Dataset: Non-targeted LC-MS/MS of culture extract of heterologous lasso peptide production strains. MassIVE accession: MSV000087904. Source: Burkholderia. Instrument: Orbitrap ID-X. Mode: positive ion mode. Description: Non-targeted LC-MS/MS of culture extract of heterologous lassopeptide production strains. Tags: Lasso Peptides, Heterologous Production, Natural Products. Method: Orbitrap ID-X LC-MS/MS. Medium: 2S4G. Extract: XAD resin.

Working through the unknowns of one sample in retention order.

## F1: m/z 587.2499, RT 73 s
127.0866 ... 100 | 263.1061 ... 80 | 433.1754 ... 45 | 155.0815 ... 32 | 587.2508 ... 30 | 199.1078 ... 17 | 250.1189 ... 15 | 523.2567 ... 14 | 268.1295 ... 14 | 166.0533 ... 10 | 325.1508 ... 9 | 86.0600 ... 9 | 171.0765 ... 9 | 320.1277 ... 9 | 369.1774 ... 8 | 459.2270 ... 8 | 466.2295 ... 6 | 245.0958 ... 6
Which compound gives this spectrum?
Small ions: 171.0765 C7H11N2O3+, 86.0600 C4H8NO+. Formula candidates: C32H35N4O7+ (score 0.12, explains 97%). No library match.

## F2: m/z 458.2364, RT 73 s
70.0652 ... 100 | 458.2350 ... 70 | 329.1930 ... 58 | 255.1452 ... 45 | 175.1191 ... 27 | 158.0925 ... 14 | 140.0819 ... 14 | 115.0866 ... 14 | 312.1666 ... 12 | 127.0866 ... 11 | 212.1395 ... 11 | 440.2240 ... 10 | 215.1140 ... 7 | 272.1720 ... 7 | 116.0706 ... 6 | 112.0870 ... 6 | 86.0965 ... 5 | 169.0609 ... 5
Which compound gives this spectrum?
C18H32N7O7+; most likely C18H31N7O7 as [M+H]+. No structure assigned.
Peaks: 458.2350 = precursor; 440.2240 = C18H30N7O6+; 329.1930 = C13H25N6O4+; 312.1666 = C13H22N5O4+; 272.1720 = C11H22N5O3+; 255.1452 = C11H19N4O3+; 215.1140 = C8H15N4O3+; 212.1395 = C10H18N3O2+; 175.1191 = C6H15N4O2+; 169.0609 = C7H9N2O3+; 158.0925 = C6H12N3O2+; 140.0819 = C6H10N3O+; 116.0706 = C5H10NO2+; 115.0866 = C5H11N2O+; 112.0870 = C5H10N3+; 86.0965 = C5H12N+; 70.0652 = C4H8N+

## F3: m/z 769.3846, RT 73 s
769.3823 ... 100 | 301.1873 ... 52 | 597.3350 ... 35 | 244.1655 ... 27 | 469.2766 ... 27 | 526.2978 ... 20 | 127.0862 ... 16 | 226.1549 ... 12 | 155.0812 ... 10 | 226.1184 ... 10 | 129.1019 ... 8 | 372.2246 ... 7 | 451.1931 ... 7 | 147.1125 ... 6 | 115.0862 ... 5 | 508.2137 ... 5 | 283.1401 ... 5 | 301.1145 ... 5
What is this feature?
Small ions: 147.1125 C6H15N2O2+, 115.0862 C5H11N2O+. No formula scored well. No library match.

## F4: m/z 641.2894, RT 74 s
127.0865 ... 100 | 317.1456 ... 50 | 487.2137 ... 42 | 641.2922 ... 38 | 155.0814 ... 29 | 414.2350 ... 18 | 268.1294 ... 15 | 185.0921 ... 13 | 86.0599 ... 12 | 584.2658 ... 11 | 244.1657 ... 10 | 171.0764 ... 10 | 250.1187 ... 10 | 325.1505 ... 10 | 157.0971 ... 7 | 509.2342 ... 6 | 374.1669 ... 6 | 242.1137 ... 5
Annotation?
Small ions: 171.0764 C7H11N2O3+, 157.0971 C7H13N2O2+, 86.0599 C4H8NO+. No formula scored well. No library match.

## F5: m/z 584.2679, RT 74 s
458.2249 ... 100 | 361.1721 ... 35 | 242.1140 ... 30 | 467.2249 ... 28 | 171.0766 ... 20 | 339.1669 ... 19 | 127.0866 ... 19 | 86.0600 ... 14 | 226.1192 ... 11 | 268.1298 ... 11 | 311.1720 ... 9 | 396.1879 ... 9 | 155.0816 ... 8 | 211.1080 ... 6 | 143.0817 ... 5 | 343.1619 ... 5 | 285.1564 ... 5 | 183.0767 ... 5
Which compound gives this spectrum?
C24H38N7O10+; most likely C24H37N7O10 as [M+H]+. No structure assigned. Class: Polypeptides. This scan alone may not settle the call.
Peaks: 467.2249 = C20H31N6O7+; 458.2249 = C19H32N5O8+; 361.1721 = C14H25N4O7+; 343.1619 = C14H23N4O6+; 339.1669 = C15H23N4O5+; 311.1720 = C14H23N4O4+; 285.1564 = C12H21N4O4+; 226.1192 = C10H16N3O3+; 211.1080 = C10H15N2O3+; 183.0767 = C8H11N2O3+; 171.0766 = C7H11N2O3+; 143.0817 = C6H11N2O2+; 86.0600 = C4H8NO+

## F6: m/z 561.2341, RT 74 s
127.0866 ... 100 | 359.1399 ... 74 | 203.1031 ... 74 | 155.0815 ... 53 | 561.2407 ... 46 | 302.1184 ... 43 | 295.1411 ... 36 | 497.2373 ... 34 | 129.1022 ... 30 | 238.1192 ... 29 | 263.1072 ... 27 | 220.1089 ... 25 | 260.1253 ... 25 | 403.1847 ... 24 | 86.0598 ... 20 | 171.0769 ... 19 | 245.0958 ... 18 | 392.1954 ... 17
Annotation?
Small ions: 171.0769 C7H11N2O3+, 129.1022 C6H13N2O+, 86.0598 C4H8NO+. No formula scored well. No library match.

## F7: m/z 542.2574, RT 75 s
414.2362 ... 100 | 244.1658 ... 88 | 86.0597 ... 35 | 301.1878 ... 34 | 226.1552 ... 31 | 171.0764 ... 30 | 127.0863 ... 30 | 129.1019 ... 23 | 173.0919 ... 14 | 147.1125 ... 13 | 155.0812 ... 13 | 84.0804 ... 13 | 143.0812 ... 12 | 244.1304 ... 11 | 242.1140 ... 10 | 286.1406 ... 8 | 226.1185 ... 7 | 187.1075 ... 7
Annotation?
C22H36N7O9+; most likely C22H35N7O9 as [M+H]+. No structure assigned. Class: Polypeptides. This scan alone may not settle the call.
Peaks: 301.1878 = C13H25N4O4+; 244.1658 = C11H22N3O3+; 244.1304 = C11H14N7+; 226.1552 = C11H20N3O2+; 226.1185 = C10H16N3O3+; 187.1075 = C8H15N2O3+; 173.0919 = C7H13N2O3+; 171.0764 = C7H11N2O3+; 147.1125 = C6H15N2O2+; 143.0812 = C6H11N2O2+; 129.1019 = C6H13N2O+; 86.0597 = C4H8NO+; 84.0804 = C5H10N+
Possible structures for C22H35N7O9 [M+H]+ (probability): CC(NC(=O)C1CCCN1C(=O)CNC(=O)C(CO)NC(=O)C1CCCN1C(=O)CN)C(=O)NCC(=O)O (in silico), p=0.12; something else, p=0.88

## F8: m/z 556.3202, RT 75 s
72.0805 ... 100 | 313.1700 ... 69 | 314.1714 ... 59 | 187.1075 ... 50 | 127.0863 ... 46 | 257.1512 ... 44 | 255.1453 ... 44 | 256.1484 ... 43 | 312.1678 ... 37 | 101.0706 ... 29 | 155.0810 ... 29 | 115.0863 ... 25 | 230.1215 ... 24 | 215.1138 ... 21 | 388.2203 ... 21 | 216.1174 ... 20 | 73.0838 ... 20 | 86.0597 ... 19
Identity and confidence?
C23H42N9O7+; most likely C23H41N9O7 as [M+H]+. No structure assigned. This scan alone may not settle the call.
Peaks: 388.2203 = C16H30N5O6+; 314.1714 = C14H24N3O5+; 257.1512 = C13H17N6+; 255.1453 = C11H19N4O3+; 215.1138 = C8H15N4O3+; 187.1075 = C8H15N2O3+; 115.0863 = C5H11N2O+; 101.0706 = C4H9N2O+; 86.0597 = C4H8NO+; 72.0805 = C4H10N+

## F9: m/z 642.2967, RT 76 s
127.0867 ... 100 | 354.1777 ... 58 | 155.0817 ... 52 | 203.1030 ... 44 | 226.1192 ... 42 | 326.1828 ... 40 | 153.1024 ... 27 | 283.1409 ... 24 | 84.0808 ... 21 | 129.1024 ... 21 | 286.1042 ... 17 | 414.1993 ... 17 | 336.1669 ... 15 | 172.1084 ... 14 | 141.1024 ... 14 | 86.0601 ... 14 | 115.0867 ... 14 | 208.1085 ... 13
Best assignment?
Small ions: 153.1024 C8H13N2O+, 141.1024 C7H13N2O+, 129.1024 C6H13N2O+, 115.0867 C5H11N2O+, 86.0601 C4H8NO+, 84.0808 C5H10N+. Commonly read as 84.0808 (lysine or pipecolate immonium), though other structures fit. No formula scored well. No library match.

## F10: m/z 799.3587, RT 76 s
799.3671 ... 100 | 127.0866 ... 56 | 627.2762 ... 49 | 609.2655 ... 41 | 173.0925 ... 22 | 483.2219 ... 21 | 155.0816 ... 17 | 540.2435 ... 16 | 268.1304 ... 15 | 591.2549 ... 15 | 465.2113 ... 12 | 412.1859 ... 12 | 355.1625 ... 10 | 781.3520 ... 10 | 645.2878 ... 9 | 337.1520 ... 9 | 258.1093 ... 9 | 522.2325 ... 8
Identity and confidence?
Small ions: 173.0925 C7H13N2O3+. No formula scored well. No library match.

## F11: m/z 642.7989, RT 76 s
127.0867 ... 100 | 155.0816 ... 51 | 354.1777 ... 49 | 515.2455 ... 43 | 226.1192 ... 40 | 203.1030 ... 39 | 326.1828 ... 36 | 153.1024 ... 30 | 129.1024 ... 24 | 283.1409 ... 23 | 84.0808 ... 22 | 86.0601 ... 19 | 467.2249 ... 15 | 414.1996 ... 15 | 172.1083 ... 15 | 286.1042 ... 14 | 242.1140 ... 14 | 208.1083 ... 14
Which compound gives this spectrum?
Small ions: 172.1083 C7H14N3O2+, 153.1024 C8H13N2O+, 129.1024 C6H13N2O+, 86.0601 C4H8NO+, 84.0808 C5H10N+. Commonly read as 84.0808 (lysine or pipecolate immonium), though other structures fit. No formula scored well. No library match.

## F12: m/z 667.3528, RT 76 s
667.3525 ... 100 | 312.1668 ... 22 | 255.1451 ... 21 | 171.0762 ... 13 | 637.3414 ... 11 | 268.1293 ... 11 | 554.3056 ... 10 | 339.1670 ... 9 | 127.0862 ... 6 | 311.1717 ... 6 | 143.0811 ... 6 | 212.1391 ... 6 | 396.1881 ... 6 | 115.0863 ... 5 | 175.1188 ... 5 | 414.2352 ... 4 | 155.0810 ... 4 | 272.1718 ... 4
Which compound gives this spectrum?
Neutral losses: CH2O to 637.3414. Small ions: 171.0762 C7H11N2O3+, 143.0811 C6H11N2O2+, 115.0863 C5H11N2O+. Formula candidates: C36H51N4O6S+ (score 0.13, explains 96%). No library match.

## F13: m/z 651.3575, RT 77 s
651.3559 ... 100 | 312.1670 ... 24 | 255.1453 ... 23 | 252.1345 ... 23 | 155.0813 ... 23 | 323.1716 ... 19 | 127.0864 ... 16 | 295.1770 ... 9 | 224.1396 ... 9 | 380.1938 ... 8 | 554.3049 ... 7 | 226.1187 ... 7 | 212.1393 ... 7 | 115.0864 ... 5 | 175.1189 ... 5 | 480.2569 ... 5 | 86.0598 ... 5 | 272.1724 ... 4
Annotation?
Small ions: 115.0864 C5H11N2O+, 86.0598 C4H8NO+. Formula candidates: C27H51N6O12+ (score 0.08, explains 100%). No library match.

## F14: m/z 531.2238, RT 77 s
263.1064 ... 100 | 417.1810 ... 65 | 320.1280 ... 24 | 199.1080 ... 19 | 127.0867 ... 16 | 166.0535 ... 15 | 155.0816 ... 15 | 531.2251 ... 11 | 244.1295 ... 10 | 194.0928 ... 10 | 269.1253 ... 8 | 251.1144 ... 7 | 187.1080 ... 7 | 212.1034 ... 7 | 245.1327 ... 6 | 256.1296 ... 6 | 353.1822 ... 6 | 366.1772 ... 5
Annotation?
C21H35N6O8S+; most likely C21H34N6O8S as [M+H]+. No structure assigned.
Peaks: 531.2251 = precursor; 417.1810 = C17H29N4O6S+; 366.1772 = C16H24N5O5+; 353.1822 = C16H25N4O5+; 269.1253 = C11H17N4O4+; 256.1296 = C11H18N3O4+; 251.1144 = C11H15N4O3+; 244.1295 = C10H18N3O4+; 212.1034 = C9H14N3O3+; 199.1080 = C9H15N2O3+; 194.0928 = C9H12N3O2+; 187.1080 = C8H15N2O3+; 166.0535 = C5H12NO3S+

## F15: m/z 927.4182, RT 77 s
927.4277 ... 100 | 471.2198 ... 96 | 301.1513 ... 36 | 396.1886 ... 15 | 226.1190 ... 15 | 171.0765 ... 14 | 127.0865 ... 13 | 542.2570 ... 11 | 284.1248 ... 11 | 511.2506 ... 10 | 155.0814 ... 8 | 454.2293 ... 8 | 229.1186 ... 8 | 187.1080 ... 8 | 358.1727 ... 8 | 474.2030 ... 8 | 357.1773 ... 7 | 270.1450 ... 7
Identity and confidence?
Small ions: 171.0765 C7H11N2O3+. No formula scored well. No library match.

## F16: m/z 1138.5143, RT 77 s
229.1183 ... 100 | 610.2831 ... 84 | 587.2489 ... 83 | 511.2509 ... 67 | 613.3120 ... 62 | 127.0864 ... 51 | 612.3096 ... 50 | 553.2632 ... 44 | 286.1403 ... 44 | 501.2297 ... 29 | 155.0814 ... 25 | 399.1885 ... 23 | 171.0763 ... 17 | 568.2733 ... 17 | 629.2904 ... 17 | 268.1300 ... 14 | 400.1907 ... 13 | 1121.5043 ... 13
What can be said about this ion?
Small ions: 171.0763 C7H11N2O3+. No formula scored well. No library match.

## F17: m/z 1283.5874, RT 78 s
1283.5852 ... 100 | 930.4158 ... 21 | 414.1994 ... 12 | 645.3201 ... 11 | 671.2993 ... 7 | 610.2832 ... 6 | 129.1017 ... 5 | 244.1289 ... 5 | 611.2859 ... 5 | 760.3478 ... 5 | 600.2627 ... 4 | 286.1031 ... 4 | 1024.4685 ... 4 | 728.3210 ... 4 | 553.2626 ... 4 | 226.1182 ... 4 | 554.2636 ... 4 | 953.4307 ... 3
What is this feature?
No formula scored well. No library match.

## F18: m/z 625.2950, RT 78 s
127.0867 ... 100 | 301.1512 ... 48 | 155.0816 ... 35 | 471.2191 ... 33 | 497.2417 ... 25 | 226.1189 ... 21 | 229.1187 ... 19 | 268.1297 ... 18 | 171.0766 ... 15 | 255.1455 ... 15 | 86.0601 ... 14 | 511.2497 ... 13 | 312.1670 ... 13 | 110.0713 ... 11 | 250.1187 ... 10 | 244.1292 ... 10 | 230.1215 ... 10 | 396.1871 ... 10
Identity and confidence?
Tentatively NCC(=O)N1CCCC1C(=O)N1CC(O)CC1C(=O)NCC(=O)N1CCCC1C(=O)NC(CCC(N)=O)C(=O)NCC(=O)O or a related isomer (C26H40N8O10, [M+H]+). Class: Polypeptides.
Peaks: 511.2497 = C22H35N6O8+; 471.2191 = C19H31N6O8+; 312.1670 = C13H22N5O4+; 255.1455 = C11H19N4O3+; 250.1187 = C12H16N3O3+; 244.1292 = C10H18N3O4+; 229.1187 = C10H17N2O4+; 226.1189 = C10H16N3O3+; 171.0766 = C7H11N2O3+; 110.0713 = C5H8N3+; 86.0601 = C4H8NO+
Possible structures for C26H40N8O10 [M+H]+ (probability): NCC(=O)N1CCCC1C(=O)N1CC(O)CC1C(=O)NCC(=O)N1CCCC1C(=O)NC(CCC(N)=O)C(=O)NCC(=O)O, p=0.62; something else, p=0.38

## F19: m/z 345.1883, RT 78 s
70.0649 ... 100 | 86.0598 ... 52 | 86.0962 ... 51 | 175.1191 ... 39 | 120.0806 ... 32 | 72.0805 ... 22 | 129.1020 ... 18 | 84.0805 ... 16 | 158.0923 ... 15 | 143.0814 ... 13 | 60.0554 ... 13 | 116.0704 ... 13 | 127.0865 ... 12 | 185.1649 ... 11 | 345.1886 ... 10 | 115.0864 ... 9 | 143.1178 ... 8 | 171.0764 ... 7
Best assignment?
Best ion formula, uncertain: C13H25N6O5+.
Peaks: 345.1886 = precursor; 185.1649 = C10H21N2O+; 175.1191 = C6H15N4O2+; 171.0764 = C7H11N2O3+; 158.0923 = C6H12N3O2+; 143.1178 = C7H15N2O+; 143.0814 = C6H11N2O2+; 129.1020 = C6H13N2O+; 120.0806 = C8H10N+; 116.0704 = C5H10NO2+; 115.0864 = C5H11N2O+; 86.0962 = C5H12N+; 86.0598 = C4H8NO+; 84.0805 = C5H10N+; 72.0805 = C4H10N+; 70.0649 = C4H8N+

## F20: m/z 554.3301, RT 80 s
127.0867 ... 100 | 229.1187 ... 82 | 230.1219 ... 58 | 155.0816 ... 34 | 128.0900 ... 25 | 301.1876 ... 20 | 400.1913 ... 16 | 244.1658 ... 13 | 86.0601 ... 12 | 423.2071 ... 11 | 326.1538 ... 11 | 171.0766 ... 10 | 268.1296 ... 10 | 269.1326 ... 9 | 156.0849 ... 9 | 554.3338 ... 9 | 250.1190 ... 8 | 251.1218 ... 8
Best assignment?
Small ions: 171.0766 C7H11N2O3+, 86.0601 C4H8NO+. No formula scored well. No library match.

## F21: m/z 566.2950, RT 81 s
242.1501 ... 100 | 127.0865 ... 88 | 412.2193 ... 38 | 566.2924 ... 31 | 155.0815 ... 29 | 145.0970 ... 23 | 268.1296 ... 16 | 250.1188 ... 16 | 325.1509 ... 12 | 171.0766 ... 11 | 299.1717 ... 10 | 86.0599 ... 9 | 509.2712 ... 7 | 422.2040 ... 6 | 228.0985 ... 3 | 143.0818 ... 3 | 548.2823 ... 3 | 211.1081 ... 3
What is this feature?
Best ion formula, uncertain: C25H40N7O8+.
Peaks: 566.2924 = precursor; 509.2712 = C23H37N6O7+; 422.2040 = C19H28N5O6+; 412.2193 = C18H30N5O6+; 325.1509 = C14H21N4O5+; 299.1717 = C13H23N4O4+; 250.1188 = C12H16N3O3+; 242.1501 = C11H20N3O3+; 171.0766 = C7H11N2O3+; 145.0970 = C6H13N2O2+; 86.0599 = C4H8NO+

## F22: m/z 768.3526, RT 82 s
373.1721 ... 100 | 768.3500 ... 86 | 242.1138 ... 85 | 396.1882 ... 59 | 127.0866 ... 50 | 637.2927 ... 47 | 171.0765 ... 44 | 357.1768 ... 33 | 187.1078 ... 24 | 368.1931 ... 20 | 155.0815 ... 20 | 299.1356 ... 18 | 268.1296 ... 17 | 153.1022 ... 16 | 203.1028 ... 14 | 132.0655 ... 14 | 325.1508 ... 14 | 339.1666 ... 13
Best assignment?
Small ions: 171.0765 C7H11N2O3+, 153.1022 C8H13N2O+, 132.0655 C5H10NO3+. No formula scored well. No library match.

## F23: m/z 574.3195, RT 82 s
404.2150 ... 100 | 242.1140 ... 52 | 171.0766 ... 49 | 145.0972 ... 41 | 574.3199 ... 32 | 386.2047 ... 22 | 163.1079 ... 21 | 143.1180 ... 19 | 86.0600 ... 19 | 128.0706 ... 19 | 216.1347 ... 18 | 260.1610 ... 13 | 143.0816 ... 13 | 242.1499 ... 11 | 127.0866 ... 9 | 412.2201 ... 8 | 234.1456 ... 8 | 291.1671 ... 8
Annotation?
Small ions: 171.0766 C7H11N2O3+, 163.1079 C6H15N2O3+, 145.0972 C6H13N2O2+, 143.1180 C7H15N2O+, 143.0816 C6H11N2O2+, 128.0706 C6H10NO2+, 86.0600 C4H8NO+. No formula scored well. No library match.

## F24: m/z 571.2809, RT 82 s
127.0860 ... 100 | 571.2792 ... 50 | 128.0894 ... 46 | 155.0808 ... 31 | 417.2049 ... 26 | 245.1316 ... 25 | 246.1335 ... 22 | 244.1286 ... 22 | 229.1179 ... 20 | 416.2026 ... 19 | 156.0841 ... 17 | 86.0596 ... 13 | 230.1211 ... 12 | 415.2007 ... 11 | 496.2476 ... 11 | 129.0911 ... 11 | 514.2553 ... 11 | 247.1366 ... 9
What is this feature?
Neutral losses: C2H5NO2 to 496.2476. Small ions: 86.0596 C4H8NO+. No formula scored well. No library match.

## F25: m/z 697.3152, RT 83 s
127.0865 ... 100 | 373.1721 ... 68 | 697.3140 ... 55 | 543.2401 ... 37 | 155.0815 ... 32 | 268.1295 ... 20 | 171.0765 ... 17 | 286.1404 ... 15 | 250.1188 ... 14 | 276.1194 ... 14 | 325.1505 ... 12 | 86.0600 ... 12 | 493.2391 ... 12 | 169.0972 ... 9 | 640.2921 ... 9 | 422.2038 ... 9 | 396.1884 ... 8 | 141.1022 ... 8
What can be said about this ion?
Best ion formula, uncertain: C29H45N8O12+.
Peaks: 697.3140 = precursor; 640.2921 = C27H42N7O11+; 543.2401 = C22H35N6O10+; 250.1188 = C12H16N3O3+; 171.0765 = C7H11N2O3+; 169.0972 = C8H13N2O2+; 141.1022 = C7H13N2O+; 86.0600 = C4H8NO+
